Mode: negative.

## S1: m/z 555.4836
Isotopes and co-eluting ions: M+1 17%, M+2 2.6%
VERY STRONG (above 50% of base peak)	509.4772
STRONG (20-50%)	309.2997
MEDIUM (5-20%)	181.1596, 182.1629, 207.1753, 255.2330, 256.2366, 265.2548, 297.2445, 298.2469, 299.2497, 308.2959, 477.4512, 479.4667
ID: Tentative composition C33H64NO5-. The selected precursor is its M+1 isotope peak. It comes off at 10.7 min. Collision energy 30.

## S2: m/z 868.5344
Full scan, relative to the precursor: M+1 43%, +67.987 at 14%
VERY STRONG (above 50% of base peak)	112.9855 [C2H2NaO4-]
MEDIUM (5-20%)	116.9970, 142.9737, 259.2876, 279.2328 [C18H31O2-], 535.7529, 621.8407, 647.4501
ID: Tentative composition C44H80NNaO12P-. This ion alone may not settle the call. Confidence 0.73. It comes off at 10.7 min. Collision energy 30.

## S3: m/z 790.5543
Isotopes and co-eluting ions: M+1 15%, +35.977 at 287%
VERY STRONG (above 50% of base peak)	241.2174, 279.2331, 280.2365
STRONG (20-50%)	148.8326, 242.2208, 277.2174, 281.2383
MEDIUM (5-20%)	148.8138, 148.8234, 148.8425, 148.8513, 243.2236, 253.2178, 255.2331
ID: Tentative composition C42H79NO10P-. The selected precursor is its M+2 isotope peak. It comes off at 10.7 min. Collision energy 30.

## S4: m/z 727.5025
VERY STRONG (above 50% of base peak)	659.5139
STRONG (20-50%)	140.0117, 277.2173 [C18H29O2-], 278.2208
MEDIUM (5-20%)	267.2334 [C17H31O2-], 269.2485 [C17H33O2-], 270.2523, 279.2329 [C18H31O2-], 280.2362
WEAK (below 5%)	268.2360
ID: Probably PE-Cer 34:1;O2, C36H73N2O6P, as [M-H+HCOONa]-. This ion alone may not settle the call. Confidence 0.78. The spectrum may be mixed. It comes off at 10.8 min. Collision energy 30.

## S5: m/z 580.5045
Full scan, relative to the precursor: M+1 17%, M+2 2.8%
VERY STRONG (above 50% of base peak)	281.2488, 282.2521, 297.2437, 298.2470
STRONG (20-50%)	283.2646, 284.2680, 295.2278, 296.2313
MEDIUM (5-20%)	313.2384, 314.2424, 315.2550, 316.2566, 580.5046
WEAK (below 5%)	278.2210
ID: Tentative composition C36H67O5-. The selected precursor is its M+1 isotope peak. It comes off at 10.8 min. Collision energy 30.

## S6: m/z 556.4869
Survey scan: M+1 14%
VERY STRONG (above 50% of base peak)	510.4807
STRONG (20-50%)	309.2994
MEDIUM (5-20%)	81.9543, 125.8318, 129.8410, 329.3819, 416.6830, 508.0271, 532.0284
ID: Tentative composition C33H64NO5-. The selected precursor is its M+2 isotope peak. It comes off at 10.8 min. Collision energy 30.

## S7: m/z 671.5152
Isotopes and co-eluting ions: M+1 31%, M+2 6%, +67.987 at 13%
VERY STRONG (above 50% of base peak)	140.0117 [C2H7NO4P-], 255.2331 [C16H31O2-], 671.5139 [C37H72N2O6P- (precursor)]
STRONG (20-50%)	152.9958 [C3H6O5P-]
MEDIUM (5-20%)	78.9587 [O3P-], 279.2329 [C18H31O2-], 391.2258 [C19H36O6P-]
WEAK (below 5%)	79.1008, 96.9699 [H2O4P-], 251.9711, 346.3753, 409.2360, 425.9941, 657.9125
ID: Ion C37H72N2O6P-, likely [M-H]- of C37H73N2O6P; structure open. Confidence 0.75. It comes off at 10.8 min. Collision energy 30.

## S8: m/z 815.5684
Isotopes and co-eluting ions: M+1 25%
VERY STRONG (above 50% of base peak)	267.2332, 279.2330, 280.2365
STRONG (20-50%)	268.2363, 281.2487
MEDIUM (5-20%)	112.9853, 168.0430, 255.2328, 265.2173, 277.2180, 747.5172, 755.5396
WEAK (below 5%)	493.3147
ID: Tentative composition C44H81NO10P-. It comes off at 10.8 min. Collision energy 30.

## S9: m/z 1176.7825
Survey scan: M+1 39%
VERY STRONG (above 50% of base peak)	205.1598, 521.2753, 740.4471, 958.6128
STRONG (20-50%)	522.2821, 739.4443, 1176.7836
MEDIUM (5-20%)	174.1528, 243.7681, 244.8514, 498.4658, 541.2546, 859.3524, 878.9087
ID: The ion is C73H107O12-. The selected precursor is its M+1 isotope peak. It comes off at 10.8 min. Collision energy 30.

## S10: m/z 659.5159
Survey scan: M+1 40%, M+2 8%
VERY STRONG (above 50% of base peak)	659.5140 [C36H72N2O6P- (precursor)]
STRONG (20-50%)	140.0117 [C2H7NO4P-]
WEAK (below 5%)	78.9589 [O3P-]
ID: Probably PE-Cer 34:1;O2, C36H73N2O6P, as [M-H]-. Confidence 0.84. It comes off at 10.8 min. Collision energy 30.

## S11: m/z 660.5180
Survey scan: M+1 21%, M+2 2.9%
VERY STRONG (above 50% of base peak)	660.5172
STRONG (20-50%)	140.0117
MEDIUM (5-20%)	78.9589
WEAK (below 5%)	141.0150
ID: Probably PE-Cer 34:1;O2, C36H73N2O6P, as [M-H]-. The selected precursor is its M+1 isotope peak. Confidence 0.78. It comes off at 10.8 min. Collision energy 30.

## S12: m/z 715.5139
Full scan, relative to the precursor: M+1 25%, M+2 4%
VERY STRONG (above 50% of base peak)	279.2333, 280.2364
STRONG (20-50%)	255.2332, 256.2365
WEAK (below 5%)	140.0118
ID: Tentatively the lipid PE 34:2 (C39H74NO8P, [M-H]-). The selected precursor is its M+1 isotope peak. Confidence 0.70. It comes off at 10.9 min. Collision energy 30.

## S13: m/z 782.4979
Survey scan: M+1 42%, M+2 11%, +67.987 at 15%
VERY STRONG (above 50% of base peak)	279.2330 [C18H31O2-]
STRONG (20-50%)	255.2330 [C16H31O2-]
MEDIUM (5-20%)	452.2785 [C21H43NO7P-], 714.5083
ID: Probably PE 36:5, C41H72NO8P, as [M+HCOO]-. This ion alone may not settle the call. Confidence 0.70. It comes off at 10.9 min. Collision energy 30.

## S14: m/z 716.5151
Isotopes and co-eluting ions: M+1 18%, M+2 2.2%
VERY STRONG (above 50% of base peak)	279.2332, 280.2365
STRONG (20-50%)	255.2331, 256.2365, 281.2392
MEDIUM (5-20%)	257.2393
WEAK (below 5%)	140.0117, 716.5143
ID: Tentative composition C39H73NO8P-. The selected precursor is its M+2 isotope peak. Confidence 0.61. It comes off at 10.9 min. Collision energy 30.

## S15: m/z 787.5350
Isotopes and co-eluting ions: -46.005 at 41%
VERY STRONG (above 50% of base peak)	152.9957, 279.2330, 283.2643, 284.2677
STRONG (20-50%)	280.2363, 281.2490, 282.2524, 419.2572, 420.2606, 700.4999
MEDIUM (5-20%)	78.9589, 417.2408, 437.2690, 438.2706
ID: The ion is C42H77NO10P-. Likely class: Glycerophospholipids. The selected precursor is its M+1 isotope peak. Confidence 0.92. It comes off at 10.9 min. Collision energy 30.

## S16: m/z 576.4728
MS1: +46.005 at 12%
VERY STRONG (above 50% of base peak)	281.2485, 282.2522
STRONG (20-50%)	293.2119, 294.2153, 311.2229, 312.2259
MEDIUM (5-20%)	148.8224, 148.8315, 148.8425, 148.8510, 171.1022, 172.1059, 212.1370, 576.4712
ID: Tentative composition C36H63O5-. The selected precursor is its M+1 isotope peak. It comes off at 10.9 min. Collision energy 30.

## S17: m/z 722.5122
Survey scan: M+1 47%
VERY STRONG (above 50% of base peak)	277.2173 [C18H29O2-]
STRONG (20-50%)	279.2329 [C18H31O2-]
MEDIUM (5-20%)	462.2989 [C23H45NO6P-]
WEAK (below 5%)	444.2890 [C23H43NO5P-]
ID: Probably PE O-36:5, C41H74NO7P, as [M-H]-. Confidence 0.84. It comes off at 10.9 min. Collision energy 30.

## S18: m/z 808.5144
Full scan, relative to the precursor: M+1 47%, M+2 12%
VERY STRONG (above 50% of base peak)	279.2330 [C18H31O2-], 281.2486 [C18H33O2-]
MEDIUM (5-20%)	740.5239
WEAK (below 5%)	478.2937
ID: Tentatively the lipid PE 36:3 (C41H76NO8P, [M-H+HCOONa]-). This ion alone may not settle the call. Confidence 0.64. It comes off at 11.0 min. Collision energy 30.

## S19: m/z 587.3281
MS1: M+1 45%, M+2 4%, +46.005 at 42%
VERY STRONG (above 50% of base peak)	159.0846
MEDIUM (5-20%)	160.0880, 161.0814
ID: Tentative formulas, best first: C31H47N4O5S- (score 0.17, explains 100%). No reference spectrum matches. It comes off at 11.0 min. Collision energy 30.

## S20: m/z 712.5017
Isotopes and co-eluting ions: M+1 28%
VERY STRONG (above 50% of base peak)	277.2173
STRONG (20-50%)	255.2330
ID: Tentative formulas, best first: C39H70NO10- (score 0.89, explains 100%). If right, neutral C39H71NO10, [M-H]-. If C39H70NO10-: peaks explained: 277.2173 C18H29O2-, 255.2330 C16H31O2-. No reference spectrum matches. It comes off at 11.0 min. Collision energy 30.

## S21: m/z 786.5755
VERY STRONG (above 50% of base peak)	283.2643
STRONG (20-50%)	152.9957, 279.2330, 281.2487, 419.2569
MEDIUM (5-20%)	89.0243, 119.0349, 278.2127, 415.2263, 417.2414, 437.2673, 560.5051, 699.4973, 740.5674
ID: Formula: undetermined. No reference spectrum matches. The spectrum may be mixed. It comes off at 11.0 min. Collision energy 30.

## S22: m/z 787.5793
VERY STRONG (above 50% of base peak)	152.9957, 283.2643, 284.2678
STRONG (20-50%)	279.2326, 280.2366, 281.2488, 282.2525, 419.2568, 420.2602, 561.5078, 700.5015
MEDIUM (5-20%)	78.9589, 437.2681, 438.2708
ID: Formula: undetermined. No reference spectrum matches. The spectrum may be mixed. It comes off at 11.0 min. Collision energy 30.

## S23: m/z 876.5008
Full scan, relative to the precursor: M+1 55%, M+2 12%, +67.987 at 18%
VERY STRONG (above 50% of base peak)	279.2330 [C18H31O2-], 281.2488 [C18H33O2-]
STRONG (20-50%)	740.5239
MEDIUM (5-20%)	148.8270, 148.8381
WEAK (below 5%)	478.2937
ID: Tentative composition C45H76NNaO12P-. This ion alone may not settle the call. Confidence 0.86. It comes off at 11.0 min. Collision energy 30.

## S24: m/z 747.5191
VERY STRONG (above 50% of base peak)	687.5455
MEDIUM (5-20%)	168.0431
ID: The ion is C40H76O10P-. A better scan would help confirm this. The spectrum may be mixed. It comes off at 11.0 min. Collision energy 30.

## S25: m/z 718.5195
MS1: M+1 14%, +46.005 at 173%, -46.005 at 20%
VERY STRONG (above 50% of base peak)	279.2329 [C18H31O2-], 280.2366, 281.2393
STRONG (20-50%)	256.2367, 257.2396, 282.2427 [C17H32NO2-]
MEDIUM (5-20%)	119.0473, 255.2330 [C16H31O2-], 258.2415, 283.2451, 399.2379, 406.8969, 408.2943, 414.6545
ID: The ion is C42H73NO6P-. This ion alone may not settle the call. Confidence 0.94. It comes off at 11.0 min. Collision energy 30.

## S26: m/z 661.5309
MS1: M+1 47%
VERY STRONG (above 50% of base peak)	661.5282 [C36H74N2O6P- (precursor)]
STRONG (20-50%)	140.0117 [C2H7NO4P-]
MEDIUM (5-20%)	78.9590 [O3P-]
ID: Tentatively the lipid PE-Cer 34:0;O2 (C36H75N2O6P, [M-H]-). A better scan would help confirm this. Confidence 0.69. It comes off at 11.0 min. Collision energy 30.

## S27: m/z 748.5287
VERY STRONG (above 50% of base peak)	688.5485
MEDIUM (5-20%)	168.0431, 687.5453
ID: Tentative composition C43H75NO7P-. The spectrum may be mixed. It comes off at 11.0 min. Collision energy 30.

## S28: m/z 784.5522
VERY STRONG (above 50% of base peak)	279.2330 [C18H31O2-], 280.2365
STRONG (20-50%)	255.2329 [C16H31O2-]
MEDIUM (5-20%)	148.8259, 148.8363, 148.8461, 152.9955 [C3H6O5P-], 256.2366, 257.2388, 281.2377, 281.2486 [C18H33O2-], 283.2646 [C18H35O2-], 417.2422, 716.5135
ID: Tentative composition C43H79NO9P-. Confidence 0.71. The spectrum may be mixed. It comes off at 11.0 min. Collision energy 30.

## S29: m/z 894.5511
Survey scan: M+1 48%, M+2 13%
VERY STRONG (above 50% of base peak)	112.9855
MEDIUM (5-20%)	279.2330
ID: Tentative composition C48H81NO12P-. A better scan would help confirm this. Some main peaks are unassigned, so the spectrum may be mixed. It comes off at 11.0 min. Collision energy 30.

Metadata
Sample origin: Helicoverpa armigera
Instrument: Thermo Fusion Tribrid Orbitrap
Time: mid response (12-24 h)
Material: whole larvae
Treatment: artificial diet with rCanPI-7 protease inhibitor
Method: negative mode
Medium: artificial diet
This injection: sample source: Mid
Dataset: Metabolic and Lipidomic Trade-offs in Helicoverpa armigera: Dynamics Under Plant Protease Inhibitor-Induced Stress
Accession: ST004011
